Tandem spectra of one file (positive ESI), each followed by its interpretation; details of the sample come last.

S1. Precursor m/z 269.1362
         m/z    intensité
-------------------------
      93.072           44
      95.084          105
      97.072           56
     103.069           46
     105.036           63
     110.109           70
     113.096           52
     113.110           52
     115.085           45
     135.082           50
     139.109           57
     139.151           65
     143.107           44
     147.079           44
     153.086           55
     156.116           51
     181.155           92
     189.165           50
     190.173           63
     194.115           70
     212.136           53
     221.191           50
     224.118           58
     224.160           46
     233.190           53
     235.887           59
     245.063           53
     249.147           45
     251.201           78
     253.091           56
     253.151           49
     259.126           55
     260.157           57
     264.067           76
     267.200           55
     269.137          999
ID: Best ion formula, uncertain: C12H22NaO5+. This ion alone may not settle the call. tR 4.8 min.

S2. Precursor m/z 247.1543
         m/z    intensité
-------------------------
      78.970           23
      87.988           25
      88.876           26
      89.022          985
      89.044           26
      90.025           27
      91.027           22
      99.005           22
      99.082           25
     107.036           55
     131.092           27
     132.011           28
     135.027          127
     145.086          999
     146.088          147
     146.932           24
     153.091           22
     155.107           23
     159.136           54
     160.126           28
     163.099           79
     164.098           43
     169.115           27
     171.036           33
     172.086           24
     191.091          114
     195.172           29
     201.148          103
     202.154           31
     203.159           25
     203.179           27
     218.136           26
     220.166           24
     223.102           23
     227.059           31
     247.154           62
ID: C12H23O5+; most likely C12H22O5 as [M+H]+. No structure assigned. A better scan would help confirm this. (p = 0.93). tR 4.8 min.
Peak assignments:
89.022: C3H5O3+
145.086: C7H13O3+
191.091: C8H15O5+ (loss of C4H8)
201.148: C11H21O3+ (loss of CH2O2)
247.154: precursor
Structure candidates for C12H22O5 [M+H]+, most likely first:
17% dibutyl (s)-malate, CCCCOC(=O)CC(O)C(=O)OCCCC
5% butyl 2-(2-butoxy-2-oxoethoxy)acetate, CCCCOC(=O)COCC(=O)OCCCC
78% something else

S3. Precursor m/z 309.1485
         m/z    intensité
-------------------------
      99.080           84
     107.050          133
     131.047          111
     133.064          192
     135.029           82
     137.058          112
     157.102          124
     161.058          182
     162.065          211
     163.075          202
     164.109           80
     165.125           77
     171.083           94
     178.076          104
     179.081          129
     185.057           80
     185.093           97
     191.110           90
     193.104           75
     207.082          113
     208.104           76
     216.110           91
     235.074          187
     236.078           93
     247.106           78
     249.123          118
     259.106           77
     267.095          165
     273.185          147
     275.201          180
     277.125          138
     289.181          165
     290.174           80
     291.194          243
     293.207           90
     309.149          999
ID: Best ion formula, uncertain: C20H21O3+. tR 4.9 min.

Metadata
Source: Homo sapiens
Instrument: maXis
Preparation in this study: Swab samples analyzed by LC-MS on a C18 column in positive mode, maXis instrument.
Method: C18 column, positive mode, maXis
Material: skin swab, eye
Data set: Surferbiome London
Tags: surferbiome, american gut
